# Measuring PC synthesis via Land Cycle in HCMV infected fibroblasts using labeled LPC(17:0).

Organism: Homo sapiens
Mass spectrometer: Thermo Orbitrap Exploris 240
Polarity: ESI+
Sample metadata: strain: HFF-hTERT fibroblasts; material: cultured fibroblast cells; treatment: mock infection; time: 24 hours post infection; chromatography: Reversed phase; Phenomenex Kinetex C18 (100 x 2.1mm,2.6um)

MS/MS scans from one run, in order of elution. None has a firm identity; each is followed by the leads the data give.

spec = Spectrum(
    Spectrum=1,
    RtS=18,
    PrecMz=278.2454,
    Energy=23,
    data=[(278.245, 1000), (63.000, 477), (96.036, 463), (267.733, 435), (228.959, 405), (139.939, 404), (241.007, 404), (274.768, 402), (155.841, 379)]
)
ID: Best ion formula, uncertain: C16H33NNaO+. This ion alone may not settle the call. Some main peaks are unassigned, so the spectrum may be mixed.

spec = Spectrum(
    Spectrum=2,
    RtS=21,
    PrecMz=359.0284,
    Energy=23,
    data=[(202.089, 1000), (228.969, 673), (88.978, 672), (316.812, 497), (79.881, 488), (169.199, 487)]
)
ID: Reads as inorganic or metal-containing ion. The spectrum may be mixed.

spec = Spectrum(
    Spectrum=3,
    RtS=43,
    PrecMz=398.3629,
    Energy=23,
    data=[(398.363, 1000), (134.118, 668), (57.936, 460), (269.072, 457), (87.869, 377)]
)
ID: Best ion formula, uncertain: C24H48NO3+.

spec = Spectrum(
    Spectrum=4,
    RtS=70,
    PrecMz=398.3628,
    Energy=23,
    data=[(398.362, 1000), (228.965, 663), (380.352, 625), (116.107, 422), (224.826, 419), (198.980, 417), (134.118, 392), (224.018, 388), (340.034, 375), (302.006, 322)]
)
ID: Mass differences fit H2O to 380.352. Best ion formula, uncertain: C24H48NO3+. Some main peaks are unassigned, so the spectrum may be mixed.

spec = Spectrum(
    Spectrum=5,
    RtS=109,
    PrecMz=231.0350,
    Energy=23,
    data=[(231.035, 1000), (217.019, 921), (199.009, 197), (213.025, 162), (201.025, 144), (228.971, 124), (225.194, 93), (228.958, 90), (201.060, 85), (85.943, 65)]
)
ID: Reads as metal adduct ion.

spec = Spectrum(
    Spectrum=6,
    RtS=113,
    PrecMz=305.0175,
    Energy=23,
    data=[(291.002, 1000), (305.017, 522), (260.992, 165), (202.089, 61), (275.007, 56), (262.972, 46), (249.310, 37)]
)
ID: Reads as metal adduct ion.

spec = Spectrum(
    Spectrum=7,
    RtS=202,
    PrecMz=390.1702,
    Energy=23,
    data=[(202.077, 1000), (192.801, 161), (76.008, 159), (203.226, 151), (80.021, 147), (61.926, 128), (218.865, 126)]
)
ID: Formula candidates: C24H24NO4+ (score 0.09, explains 30%). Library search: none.

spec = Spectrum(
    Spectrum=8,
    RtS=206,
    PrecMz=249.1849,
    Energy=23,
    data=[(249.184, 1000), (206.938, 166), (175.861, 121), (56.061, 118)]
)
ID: Best ion formula, uncertain: C16H25O2+. Possibly formed in the source.

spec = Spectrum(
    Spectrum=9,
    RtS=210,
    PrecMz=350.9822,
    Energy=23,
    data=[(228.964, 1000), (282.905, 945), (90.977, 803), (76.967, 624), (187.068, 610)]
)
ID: Reads as inorganic or metal-containing ion. The spectrum may be mixed.

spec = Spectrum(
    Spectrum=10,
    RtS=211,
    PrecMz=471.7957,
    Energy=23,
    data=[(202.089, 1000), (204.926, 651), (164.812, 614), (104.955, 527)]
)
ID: Reads as inorganic or metal-containing ion.

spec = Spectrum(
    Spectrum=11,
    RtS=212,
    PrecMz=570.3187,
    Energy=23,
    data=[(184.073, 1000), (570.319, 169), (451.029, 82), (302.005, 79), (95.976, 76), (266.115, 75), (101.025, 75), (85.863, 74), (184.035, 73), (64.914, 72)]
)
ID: Best ion formula, uncertain: C29H49NO8P+. Class: Glycerophospholipids.

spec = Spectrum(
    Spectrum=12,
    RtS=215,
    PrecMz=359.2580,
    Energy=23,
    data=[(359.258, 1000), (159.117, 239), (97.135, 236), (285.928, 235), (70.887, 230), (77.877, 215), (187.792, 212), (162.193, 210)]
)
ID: Best ion formula, uncertain: C23H35O3+. The spectrum may be mixed.

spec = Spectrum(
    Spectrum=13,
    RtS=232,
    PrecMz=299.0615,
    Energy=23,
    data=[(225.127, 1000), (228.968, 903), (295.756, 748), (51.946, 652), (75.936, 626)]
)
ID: Reads as inorganic or metal-containing ion.

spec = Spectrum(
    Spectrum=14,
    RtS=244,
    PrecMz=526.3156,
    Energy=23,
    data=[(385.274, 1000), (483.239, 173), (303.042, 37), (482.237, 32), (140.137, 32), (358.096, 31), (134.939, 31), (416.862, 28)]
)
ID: Formula candidates: C31H44NO6+ (score 0.17, explains 40%). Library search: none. The spectrum may be mixed.

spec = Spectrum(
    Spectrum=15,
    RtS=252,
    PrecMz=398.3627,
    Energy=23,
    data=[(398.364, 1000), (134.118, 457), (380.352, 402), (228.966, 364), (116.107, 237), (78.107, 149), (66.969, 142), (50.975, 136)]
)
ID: Mass differences fit H2O to 380.352. Likely formula C24H47NO3 ([M+H]+, ion C24H48NO3+).

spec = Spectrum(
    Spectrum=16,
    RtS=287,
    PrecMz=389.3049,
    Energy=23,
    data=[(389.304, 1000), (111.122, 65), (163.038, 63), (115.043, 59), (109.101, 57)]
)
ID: Best ion formula, uncertain: C25H41O3+. Possibly formed in the source.

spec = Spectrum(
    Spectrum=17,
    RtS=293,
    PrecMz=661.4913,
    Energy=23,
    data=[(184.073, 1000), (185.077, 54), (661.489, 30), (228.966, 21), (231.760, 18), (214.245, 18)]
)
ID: Best ion formula, uncertain: C35H70N2O7P+.

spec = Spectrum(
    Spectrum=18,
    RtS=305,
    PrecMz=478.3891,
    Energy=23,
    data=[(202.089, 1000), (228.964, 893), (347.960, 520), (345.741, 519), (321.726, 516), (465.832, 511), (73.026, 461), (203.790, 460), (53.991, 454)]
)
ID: Best ion formula, uncertain: C29H52NO4+. Some main peaks are unassigned, so the spectrum may be mixed.

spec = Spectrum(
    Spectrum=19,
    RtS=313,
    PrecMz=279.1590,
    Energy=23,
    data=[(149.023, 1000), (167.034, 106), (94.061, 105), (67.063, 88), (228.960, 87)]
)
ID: [M+H]+ of C16H22O4; a weak lead is Dibutyl phthalate, CCCCOC(=O)c1ccccc1C(=O)OCCCC or something close to it. Class: Benzene and substituted derivatives.
Possible structures for C16H22O4 [M+H]+ (probability): Diisobutyl phthalate, CC(C)COC(=O)c1ccccc1C(=O)OCC(C)C, p=0.30; Dibutyl phthalate, CCCCOC(=O)c1ccccc1C(=O)OCCCC, p=0.08; 2-Methyl butyl propyl phthalate, CCCOC(=O)c1ccccc1C(=O)OCC(C)CC, p=0.03; Octyl hydrogen phthalate, CCCCCCCCOC(=O)c1ccccc1C(=O)O, p=0.03; not listed, p=0.56

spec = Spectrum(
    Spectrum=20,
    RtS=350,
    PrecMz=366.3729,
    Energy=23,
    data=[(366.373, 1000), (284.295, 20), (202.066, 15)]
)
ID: Tentatively the lipid FA 24:1 amide (C24H47NO, [M+H]+). A better scan would help confirm this.

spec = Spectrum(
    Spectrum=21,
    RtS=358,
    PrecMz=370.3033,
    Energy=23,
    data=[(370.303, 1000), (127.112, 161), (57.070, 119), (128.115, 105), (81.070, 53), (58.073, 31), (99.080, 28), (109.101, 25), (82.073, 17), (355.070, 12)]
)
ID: Best ion formula, uncertain: C22H41O4+.

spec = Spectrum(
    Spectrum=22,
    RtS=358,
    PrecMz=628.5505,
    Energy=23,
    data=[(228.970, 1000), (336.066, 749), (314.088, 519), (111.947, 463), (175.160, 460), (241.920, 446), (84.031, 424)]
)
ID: Best ion formula, uncertain: C37H74NO6+. A better scan would help confirm this. Some main peaks are unassigned, so the spectrum may be mixed.

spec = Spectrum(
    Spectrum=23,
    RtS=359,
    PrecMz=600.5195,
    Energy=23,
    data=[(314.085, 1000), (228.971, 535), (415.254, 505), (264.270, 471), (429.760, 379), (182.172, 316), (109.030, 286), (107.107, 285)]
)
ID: Best ion formula, uncertain: C35H70NO6+. A better scan would help confirm this. Some main peaks are unassigned, so the spectrum may be mixed.

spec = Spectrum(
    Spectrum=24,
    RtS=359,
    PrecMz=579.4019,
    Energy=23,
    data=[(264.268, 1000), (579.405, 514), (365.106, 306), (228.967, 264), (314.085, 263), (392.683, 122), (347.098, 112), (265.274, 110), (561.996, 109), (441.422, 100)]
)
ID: Best ion formula, uncertain: C32H60KO6+. This ion alone may not settle the call. Some main peaks are unassigned, so the spectrum may be mixed.

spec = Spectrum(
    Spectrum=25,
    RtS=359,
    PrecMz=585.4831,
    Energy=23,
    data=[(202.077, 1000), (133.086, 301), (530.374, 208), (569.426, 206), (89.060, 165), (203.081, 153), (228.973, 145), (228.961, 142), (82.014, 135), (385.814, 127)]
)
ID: No formula scored well. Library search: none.

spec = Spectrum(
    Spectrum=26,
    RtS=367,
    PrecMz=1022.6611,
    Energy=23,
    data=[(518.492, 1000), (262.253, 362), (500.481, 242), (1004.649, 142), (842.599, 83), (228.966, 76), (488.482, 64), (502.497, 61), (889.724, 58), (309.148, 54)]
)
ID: Mass differences fit H2O to 1004.649. Main product ions: 1004.649 C52H94NO17+, 518.492 C34H64NO2+, 500.481 C34H62NO+, 262.253 C18H32N+. [M+H]+ of C52H95NO18; a weak lead is CCCCCCCCCC=CCCC=CC(O)C(COC1OC(CO)C(OC2OC(CO)C(OC3OC(CO)C(O)C(O)C3O)C(O)C2O)C(O)C1O)NC(=O)CCCCCCCCCCCCCCC or something close to it. Class: Sphingolipids.
Possible structures for C52H95NO18 [M+H]+ (probability): CCCCCCCCCC=CCCC=CC(O)C(COC1OC(CO)C(OC2OC(CO)C(OC3OC(CO)C(O)C(O)C3O)C(O)C2O)C(O)C1O)NC(=O)CCCCCCCCCCCCCCC, p=0.31; CCCCCCCCCCCCCCCCCCCCCCCC=CCCC=CC(O)C(COC1OC(CO)C(OC2OC(CO)C(OC3OC(CO)C(O)C(O)C3O)C(O)C2O)C(O)C1O)NC(C)=O, p=0.05; CCCCCCCCCCCCCCCCCCCCCCC=CCCC=CC(O)C(COC1OC(CO)C(OC2OC(CO)C(OC3OC(CO)C(O)C(O)C3O)C(O)C2O)C(O)C1O)NC(=O)CC, p=0.04; not listed, p=0.60

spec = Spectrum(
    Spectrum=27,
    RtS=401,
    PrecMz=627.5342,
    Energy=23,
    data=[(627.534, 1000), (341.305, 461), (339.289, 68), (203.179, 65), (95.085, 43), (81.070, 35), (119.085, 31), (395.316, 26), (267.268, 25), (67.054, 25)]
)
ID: Best ion formula, uncertain: C41H71O4+. Class: Glycerolipids.

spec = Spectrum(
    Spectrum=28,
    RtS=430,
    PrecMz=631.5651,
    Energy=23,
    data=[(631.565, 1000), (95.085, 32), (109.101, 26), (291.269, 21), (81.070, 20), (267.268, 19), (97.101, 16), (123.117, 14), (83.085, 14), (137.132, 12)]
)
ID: Likely formula C41H76O5 ([M+H-H2O]+, ion C41H75O4+).

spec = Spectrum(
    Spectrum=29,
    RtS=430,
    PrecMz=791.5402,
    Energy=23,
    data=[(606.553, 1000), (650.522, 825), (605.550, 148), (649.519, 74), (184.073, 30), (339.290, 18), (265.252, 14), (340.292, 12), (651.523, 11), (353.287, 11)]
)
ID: Mass differences fit C2H8NO4P to 650.522. Composition C45H77NO8P+; not identified further. The selected precursor is its M+1 isotope peak. The spectrum may be mixed.

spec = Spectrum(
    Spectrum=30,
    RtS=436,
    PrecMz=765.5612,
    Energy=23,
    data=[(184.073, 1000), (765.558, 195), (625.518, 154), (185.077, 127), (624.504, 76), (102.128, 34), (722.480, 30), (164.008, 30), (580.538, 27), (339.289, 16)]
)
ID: Likely the lipid PC O-36:6 (C44H78NO7P, [M+H]+). The selected precursor is its M+1 isotope peak.

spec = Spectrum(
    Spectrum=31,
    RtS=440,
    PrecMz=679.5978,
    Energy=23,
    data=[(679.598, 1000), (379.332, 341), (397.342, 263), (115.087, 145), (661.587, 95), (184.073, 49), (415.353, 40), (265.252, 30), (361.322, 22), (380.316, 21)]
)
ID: Mass differences fit H2O to 661.587. Peaks explained: 661.587 C41H77N2O4+, 397.342 C23H45N2O3+, 379.332 C23H43N2O2+, 115.087 C5H11N2O+. Likely formula C41H78N2O5 ([M+H]+, ion C41H79N2O5+). Class: Carboxylic acids and derivatives.
Possible structures for C41H78N2O5 [M+H]+ (probability): CCCCCCCCC=CCCCCCCCC(=O)OC(CCCCCCCCC)CCCCCCCC(=O)NC(CCCN)C(=O)O, p=0.17; CCCCCCCCC=CCCCCCCCC(=O)OC(CCCCCCCCCCCCCCC)CC(=O)NC(CCCN)C(=O)O (in silico), p=0.05; not listed, p=0.78

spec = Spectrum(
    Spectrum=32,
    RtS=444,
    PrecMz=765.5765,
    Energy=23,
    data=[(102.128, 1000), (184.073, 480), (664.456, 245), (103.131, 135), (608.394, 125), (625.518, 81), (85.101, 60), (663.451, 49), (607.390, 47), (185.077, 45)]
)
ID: No formula scored well. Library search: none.

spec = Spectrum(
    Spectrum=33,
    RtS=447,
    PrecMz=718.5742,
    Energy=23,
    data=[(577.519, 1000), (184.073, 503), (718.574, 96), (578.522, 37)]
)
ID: Likely formula C40H80NO7P ([M+H]+, ion C40H81NO7P+). Class: Glycerophospholipids. A better scan would help confirm this. The spectrum may be mixed.

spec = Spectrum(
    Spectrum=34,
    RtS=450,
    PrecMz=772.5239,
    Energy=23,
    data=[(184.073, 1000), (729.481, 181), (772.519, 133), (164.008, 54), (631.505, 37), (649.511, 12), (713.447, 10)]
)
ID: Peaks explained: 729.481 C41H71NaO7P+, 164.008 C2H8NNaO4P+. Best ion formula, uncertain: C43H76NNaO7P+. Class: Glycerophospholipids. The spectrum may be mixed.
